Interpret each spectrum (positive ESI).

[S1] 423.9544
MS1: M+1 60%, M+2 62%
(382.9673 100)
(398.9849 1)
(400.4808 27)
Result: Likely inorganic or metal-containing ion. A better scan would help confirm this. RT 10.1 min. Energy setting: 35.

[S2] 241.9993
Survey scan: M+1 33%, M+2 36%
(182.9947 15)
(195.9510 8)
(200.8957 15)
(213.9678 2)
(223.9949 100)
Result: Likely inorganic or metal-containing ion. A better scan would help confirm this. RT 10.1 min. Energy setting: 35.

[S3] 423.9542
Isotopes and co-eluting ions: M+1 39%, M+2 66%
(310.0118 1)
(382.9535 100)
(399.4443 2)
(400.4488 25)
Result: Likely inorganic or metal-containing ion. A better scan would help confirm this. RT 10.1 min. Energy setting: 35.

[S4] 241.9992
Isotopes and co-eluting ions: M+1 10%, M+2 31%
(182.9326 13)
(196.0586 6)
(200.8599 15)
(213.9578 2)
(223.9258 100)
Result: Likely inorganic or metal-containing ion. RT 10.2 min. Energy setting: 35.

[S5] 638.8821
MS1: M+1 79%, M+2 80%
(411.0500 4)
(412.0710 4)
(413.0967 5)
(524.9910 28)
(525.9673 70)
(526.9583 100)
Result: Likely inorganic or metal-containing ion. A better scan would help confirm this. RT 10.2 min. Energy setting: 35.

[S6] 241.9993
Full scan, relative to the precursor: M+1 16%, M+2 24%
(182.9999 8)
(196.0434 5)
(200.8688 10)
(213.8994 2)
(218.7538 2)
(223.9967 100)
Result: Likely inorganic or metal-containing ion. A better scan would help confirm this. RT 10.2 min. Energy setting: 35.

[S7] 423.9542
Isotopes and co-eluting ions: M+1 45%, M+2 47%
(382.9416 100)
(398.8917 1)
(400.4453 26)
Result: Likely inorganic or metal-containing ion. A better scan would help confirm this. RT 10.2 min. Energy setting: 35.

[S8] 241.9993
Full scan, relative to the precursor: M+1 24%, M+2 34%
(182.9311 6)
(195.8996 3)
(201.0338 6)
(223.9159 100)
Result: Likely inorganic or metal-containing ion. RT 10.2 min. Energy setting: 35.

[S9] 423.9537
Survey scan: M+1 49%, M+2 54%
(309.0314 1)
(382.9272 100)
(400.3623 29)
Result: Likely inorganic or metal-containing ion. A better scan would help confirm this. RT 10.2 min. Energy setting: 35.

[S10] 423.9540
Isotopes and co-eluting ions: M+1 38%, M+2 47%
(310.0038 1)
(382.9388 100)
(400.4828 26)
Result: Likely inorganic or metal-containing ion. RT 10.2 min. Energy setting: 35.

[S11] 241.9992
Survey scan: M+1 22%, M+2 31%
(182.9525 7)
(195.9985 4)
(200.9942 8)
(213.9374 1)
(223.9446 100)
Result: Likely inorganic or metal-containing ion. RT 10.2 min. Energy setting: 35.

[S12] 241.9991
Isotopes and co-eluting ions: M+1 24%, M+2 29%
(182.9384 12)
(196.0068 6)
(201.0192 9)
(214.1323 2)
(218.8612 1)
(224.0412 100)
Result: Likely inorganic or metal-containing ion. A better scan would help confirm this. RT 10.3 min. Energy setting: 35.

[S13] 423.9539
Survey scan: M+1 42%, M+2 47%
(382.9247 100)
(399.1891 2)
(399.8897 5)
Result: Likely inorganic or metal-containing ion. A better scan would help confirm this. RT 10.3 min. Energy setting: 35.

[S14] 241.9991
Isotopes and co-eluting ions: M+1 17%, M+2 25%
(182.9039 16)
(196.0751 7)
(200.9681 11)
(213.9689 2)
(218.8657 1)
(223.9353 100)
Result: Likely inorganic or metal-containing ion. RT 10.3 min. Energy setting: 35.

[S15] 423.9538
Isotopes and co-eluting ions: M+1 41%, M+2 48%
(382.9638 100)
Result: Likely inorganic or metal-containing ion. A better scan would help confirm this. RT 10.3 min. Energy setting: 35.

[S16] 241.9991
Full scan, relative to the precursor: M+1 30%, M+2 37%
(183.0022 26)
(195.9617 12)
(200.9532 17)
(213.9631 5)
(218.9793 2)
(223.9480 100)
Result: Likely inorganic or metal-containing ion. RT 10.3 min. Energy setting: 35.

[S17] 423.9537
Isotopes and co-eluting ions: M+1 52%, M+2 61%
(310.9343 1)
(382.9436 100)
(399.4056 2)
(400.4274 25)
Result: Likely inorganic or metal-containing ion. A better scan would help confirm this. RT 10.3 min. Energy setting: 35.

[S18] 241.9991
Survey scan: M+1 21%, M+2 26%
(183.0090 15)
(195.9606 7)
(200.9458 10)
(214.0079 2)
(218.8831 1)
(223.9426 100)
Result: Likely inorganic or metal-containing ion. A better scan would help confirm this. RT 10.4 min. Energy setting: 35.

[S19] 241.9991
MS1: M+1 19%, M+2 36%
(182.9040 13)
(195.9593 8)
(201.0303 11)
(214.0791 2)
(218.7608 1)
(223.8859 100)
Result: Likely inorganic or metal-containing ion. RT 10.4 min. Energy setting: 35.

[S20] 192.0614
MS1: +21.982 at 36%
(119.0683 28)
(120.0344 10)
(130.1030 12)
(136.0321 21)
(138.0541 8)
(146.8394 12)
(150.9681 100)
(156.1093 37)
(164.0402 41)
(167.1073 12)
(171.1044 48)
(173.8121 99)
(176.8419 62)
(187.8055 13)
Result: No annotation. RT 10.6 min. Energy setting: 35.

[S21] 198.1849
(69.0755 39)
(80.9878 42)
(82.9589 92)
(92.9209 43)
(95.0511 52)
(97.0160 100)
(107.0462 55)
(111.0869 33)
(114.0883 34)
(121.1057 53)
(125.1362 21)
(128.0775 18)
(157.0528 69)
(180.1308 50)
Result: Tentative composition C12H24NO+. A better scan would help confirm this. Some main peaks are unassigned, so the spectrum may be mixed. RT 10.6 min. Energy setting: 35.

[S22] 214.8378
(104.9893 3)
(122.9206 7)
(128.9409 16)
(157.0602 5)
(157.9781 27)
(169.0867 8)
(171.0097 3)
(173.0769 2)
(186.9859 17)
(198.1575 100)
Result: Not annotated. RT 10.7 min. Energy setting: 35.

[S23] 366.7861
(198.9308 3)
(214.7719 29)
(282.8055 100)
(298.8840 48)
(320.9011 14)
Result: Likely inorganic or metal-containing ion. RT 10.7 min. Energy setting: 35.

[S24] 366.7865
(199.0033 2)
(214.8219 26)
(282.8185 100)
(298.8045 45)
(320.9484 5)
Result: Likely inorganic or metal-containing ion. RT 10.7 min. Energy setting: 35.

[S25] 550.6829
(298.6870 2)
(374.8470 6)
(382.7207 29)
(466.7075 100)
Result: Likely inorganic or metal-containing ion. RT 11.1 min. Energy setting: 35.

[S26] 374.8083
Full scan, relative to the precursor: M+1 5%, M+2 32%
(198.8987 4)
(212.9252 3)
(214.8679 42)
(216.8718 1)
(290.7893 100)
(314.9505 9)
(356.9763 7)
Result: Likely inorganic or metal-containing ion. RT 11.1 min. Energy setting: 35.

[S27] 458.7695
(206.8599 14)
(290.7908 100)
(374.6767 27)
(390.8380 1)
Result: Likely inorganic or metal-containing ion. RT 11.1 min. Energy setting: 35.

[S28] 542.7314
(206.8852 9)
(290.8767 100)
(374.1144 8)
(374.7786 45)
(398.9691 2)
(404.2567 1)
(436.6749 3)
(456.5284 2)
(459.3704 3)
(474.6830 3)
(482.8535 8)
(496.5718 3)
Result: Likely inorganic or metal-containing ion. RT 11.1 min. Energy setting: 35.

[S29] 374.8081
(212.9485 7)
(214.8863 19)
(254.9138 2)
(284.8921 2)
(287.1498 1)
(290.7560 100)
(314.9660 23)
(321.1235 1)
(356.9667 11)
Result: Likely inorganic or metal-containing ion. A better scan would help confirm this. RT 11.1 min. Energy setting: 35.

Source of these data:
Listed for the study as a whole: Petroselinum crispum, blank sample
Mass spectrometer: LTQ-FT (Thermo Fisher Scientific)
Sample metadata: cultivar: Paramount; organism: Petroselinum crispum; treatment: cultivation shelf grown, 34S labeled; tissue: root
Project: LC-MS analysis of parsley
